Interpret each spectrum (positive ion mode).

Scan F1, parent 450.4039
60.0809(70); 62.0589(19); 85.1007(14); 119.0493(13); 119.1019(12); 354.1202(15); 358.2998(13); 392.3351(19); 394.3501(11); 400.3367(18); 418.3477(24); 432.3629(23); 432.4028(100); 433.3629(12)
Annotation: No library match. No confident formula. Low-mass fragments fit 85.1007 C6H13+, 62.0589 C2H8NO+, 60.0809 C3H10N+. tR 962 s.

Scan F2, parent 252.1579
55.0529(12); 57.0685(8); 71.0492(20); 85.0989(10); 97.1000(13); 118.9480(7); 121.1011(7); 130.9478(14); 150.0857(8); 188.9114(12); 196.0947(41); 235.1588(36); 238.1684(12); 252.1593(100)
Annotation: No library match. No confident formula. Neutral losses: C4H8 to 196.0947. Low-mass fragments fit 121.1011 C9H13+. tR 963 s.

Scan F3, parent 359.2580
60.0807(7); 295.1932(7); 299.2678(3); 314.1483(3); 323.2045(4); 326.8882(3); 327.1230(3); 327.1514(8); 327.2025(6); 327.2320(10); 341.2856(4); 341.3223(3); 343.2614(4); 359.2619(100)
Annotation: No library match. No confident formula. Neutral losses: CH4O to 327.2320. Low-mass fragments fit 60.0807 C3H10N+. tR 963 s.

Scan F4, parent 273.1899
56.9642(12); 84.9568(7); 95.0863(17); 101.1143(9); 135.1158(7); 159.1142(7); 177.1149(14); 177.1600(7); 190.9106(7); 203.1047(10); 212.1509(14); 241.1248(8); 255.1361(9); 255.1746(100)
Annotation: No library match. No confident formula. Low-mass fragments fit 95.0863 C7H11+. tR 964 s.

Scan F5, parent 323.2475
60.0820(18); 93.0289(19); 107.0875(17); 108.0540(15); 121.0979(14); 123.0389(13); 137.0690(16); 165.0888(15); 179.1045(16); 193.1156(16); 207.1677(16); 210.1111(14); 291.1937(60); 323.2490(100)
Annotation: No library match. No confident formula. Low-mass fragments fit 60.0820 C3H10N+. tR 964 s.

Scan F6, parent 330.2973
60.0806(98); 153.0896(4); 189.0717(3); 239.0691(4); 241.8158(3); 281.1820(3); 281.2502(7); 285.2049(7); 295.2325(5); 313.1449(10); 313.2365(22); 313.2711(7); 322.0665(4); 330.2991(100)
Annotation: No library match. No confident formula. Low-mass fragments fit 60.0806 C3H10N+. tR 964 s.

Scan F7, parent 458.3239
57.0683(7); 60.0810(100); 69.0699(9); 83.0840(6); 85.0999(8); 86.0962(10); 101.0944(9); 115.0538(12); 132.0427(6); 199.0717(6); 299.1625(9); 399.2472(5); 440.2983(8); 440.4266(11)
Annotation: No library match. No confident formula. Low-mass fragments fit 86.0962 C5H12N+, 69.0699 C5H9+, 60.0810 C3H10N+. tR 965 s.

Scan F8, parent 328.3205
60.0804(100) <C3H10N+>; 71.0847(21) <C5H11+>; 78.9825(10); 81.0687(9); 83.0851(13) <C6H11+>; 95.0832(15); 110.1052(16); 115.0541(18); 123.0816(11) <C8H11O+>; 197.1552(10); 209.1362(10); 239.1970(16); 265.1624(10); 283.1837(10)
Annotation: Ion formula probably C20H42NO2+. (p = 0.69). tR 965 s.

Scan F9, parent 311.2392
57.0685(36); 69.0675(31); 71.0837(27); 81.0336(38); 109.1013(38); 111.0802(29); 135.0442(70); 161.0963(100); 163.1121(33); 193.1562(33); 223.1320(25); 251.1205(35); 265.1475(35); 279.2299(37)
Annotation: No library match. No confident formula. Low-mass fragments fit 109.1013 C8H13+. tR 966 s.

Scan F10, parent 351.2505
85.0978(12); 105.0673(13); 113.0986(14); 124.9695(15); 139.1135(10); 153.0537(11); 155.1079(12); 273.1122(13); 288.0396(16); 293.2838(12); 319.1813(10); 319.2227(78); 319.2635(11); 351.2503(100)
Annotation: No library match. No confident formula. Neutral losses: CH4O to 319.2227. Low-mass fragments fit 155.1079 C9H15O2+. tR 966 s.

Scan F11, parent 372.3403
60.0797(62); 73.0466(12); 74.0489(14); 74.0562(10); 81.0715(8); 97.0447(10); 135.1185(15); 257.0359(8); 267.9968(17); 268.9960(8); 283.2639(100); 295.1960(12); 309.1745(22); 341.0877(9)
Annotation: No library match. No confident formula. Low-mass fragments fit 60.0797 C3H10N+. tR 966 s.

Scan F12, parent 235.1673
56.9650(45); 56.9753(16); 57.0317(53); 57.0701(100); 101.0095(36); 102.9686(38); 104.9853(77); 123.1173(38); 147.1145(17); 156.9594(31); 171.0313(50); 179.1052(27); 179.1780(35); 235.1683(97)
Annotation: Composition C13H24NaO2+; not identified further. Another ion of the same compound would help confirm this. tR 968 s.

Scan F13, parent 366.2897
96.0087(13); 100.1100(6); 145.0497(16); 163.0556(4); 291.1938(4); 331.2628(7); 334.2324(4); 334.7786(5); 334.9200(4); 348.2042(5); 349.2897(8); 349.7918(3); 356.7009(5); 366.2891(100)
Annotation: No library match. No confident formula. Low-mass fragments fit 96.0087 C4H2NO2+. tR 968 s.

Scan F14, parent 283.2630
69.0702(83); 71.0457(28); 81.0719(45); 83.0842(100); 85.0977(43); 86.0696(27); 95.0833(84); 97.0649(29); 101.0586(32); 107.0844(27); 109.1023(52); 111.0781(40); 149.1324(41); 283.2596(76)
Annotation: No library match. No confident formula. Low-mass fragments fit 109.1023 C8H13+, 69.0702 C5H9+. tR 968 s.

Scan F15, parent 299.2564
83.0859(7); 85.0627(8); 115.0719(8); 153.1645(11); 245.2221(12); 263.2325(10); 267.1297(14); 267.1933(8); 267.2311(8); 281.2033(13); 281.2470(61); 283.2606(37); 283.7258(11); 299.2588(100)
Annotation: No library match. No confident formula. Neutral losses: CH4O to 267.2311. Low-mass fragments fit 153.1645 C11H21+, 83.0859 C6H11+. tR 968 s.

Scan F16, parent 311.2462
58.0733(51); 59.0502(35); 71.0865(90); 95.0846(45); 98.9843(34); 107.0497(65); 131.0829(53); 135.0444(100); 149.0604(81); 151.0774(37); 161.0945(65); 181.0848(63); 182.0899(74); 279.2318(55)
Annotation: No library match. No confident formula. Low-mass fragments fit 71.0865 C5H11+, 59.0502 C3H7O+. tR 969 s.

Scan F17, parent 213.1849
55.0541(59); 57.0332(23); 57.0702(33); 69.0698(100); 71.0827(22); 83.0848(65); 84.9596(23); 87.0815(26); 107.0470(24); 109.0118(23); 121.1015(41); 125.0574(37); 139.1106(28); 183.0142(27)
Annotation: Composition C13H25O2+; not identified further. tR 969 s.

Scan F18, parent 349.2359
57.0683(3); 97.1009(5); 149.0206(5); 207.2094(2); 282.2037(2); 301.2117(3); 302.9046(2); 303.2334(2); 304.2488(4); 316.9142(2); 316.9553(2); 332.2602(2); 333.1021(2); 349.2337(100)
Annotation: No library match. No confident formula. Low-mass fragments fit 97.1009 C7H13+. tR 970 s.

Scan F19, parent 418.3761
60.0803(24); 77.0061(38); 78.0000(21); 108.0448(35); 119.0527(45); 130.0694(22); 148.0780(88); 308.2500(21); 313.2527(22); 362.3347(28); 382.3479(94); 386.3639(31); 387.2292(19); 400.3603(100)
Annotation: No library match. No confident formula. Low-mass fragments fit 60.0803 C3H10N+. tR 971 s.

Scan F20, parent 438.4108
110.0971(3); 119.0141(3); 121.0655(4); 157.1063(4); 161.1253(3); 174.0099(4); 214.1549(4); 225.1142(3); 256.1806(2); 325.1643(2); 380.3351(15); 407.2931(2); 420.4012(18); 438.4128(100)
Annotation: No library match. No confident formula. Neutral losses: H2O to 420.4012. Low-mass fragments fit 110.0971 C7H12N+. tR 973 s.

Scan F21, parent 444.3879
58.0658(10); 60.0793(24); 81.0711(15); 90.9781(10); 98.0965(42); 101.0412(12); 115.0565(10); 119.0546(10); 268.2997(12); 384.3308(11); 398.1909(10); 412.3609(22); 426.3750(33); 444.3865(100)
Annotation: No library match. No confident formula. Neutral losses: H2O to 426.3750, CH4O to 412.3609. Low-mass fragments fit 98.0965 C6H12N+, 81.0711 C6H9+, 58.0658 C3H8N+. tR 975 s.

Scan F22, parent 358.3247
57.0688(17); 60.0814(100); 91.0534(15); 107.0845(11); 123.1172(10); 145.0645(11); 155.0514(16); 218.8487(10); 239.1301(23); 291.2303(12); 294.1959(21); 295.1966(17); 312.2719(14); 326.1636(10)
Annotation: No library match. No confident formula. Low-mass fragments fit 123.1172 C9H15+, 60.0814 C3H10N+, 57.0688 C4H9+. tR 976 s.

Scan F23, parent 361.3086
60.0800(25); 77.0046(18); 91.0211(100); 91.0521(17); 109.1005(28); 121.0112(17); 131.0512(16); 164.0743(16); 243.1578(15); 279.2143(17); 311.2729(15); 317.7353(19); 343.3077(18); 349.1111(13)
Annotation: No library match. No confident formula. Low-mass fragments fit 60.0800 C3H10N+. tR 977 s.

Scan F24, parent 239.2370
57.0711(47) <C4H9+>; 67.0541(28) <C5H7+>; 69.0690(100) <C5H9+>; 71.0499(54) <C4H7O+>; 73.0662(27) <C4H9O+>; 81.0695(25) <C6H9+>; 83.0469(22); 83.0835(27); 95.0831(41); 97.1021(20) <C7H13+>; 109.0982(45); 123.1157(36); 211.2047(26) <C14H27O+>; 239.2361(40) <precursor>
Annotation: Ion C16H31O+, likely [M+H]+ of C16H30O; structure open. (p = 0.84). tR 977 s.

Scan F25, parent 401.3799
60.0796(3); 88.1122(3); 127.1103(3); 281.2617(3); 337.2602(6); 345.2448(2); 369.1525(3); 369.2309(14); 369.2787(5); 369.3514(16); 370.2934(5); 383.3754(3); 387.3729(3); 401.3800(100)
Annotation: Ion formula probably C28H49O+. tR 977 s.

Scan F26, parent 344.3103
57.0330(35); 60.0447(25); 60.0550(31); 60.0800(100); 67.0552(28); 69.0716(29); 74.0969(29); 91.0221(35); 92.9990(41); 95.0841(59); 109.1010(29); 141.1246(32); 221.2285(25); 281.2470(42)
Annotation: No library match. No confident formula. Low-mass fragments fit 109.1010 C8H13+, 74.0969 C4H12N+, 67.0552 C5H7+, 60.0800 C3H10N+, 60.0447 C2H6NO+, 57.0330 C3H5O+. tR 978 s.

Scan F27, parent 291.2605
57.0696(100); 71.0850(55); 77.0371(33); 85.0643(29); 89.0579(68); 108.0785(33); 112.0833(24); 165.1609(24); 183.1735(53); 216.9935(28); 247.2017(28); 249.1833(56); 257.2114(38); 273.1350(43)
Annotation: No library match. No confident formula. Low-mass fragments fit 71.0850 C5H11+, 57.0696 C4H9+. tR 978 s.

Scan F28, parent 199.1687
55.0530(11); 69.0694(100) <C5H9+>; 71.0468(4); 83.0853(9) <C6H11+>; 84.9592(16); 88.9543(4); 95.0870(4) <C7H11+>; 111.1164(39) <C8H15+>; 115.0206(4); 117.0263(4); 124.9369(4); 125.1076(4); 135.0187(5); 182.0134(4)
Annotation: Ion formula probably C12H23O2+. A better scan would help confirm this. (p = 0.89). tR 980 s.
Structure candidates, most likely first: CC(C)C(=O)OCC(C)(C)C(O)C(C)C as [M+H-H2O]+ (13%) | (1-hydroxy-2,2,4-trimethylpentan-3-yl) 2-methylpropanoate, CC(C)C(=O)OC(C(C)C)C(C)(C)CO as [M+H-H2O]+ (5%) | [(Z)-oct-5-enyl] 2-methylpropanoate, CCC=CCCCCOC(=O)C(C)C as [M+H]+ (3%) | other (79%)

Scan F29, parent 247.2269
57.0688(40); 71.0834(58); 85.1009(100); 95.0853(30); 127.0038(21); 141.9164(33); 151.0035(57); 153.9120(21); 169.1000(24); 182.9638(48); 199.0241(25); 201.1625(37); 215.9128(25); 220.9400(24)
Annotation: Ion formula probably C14H31O3+. Much of the strong signal is not assigned to this ion. tR 982 s.

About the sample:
MS platform: 6545 Q-TOF LC/MS
Run type: blank
Title: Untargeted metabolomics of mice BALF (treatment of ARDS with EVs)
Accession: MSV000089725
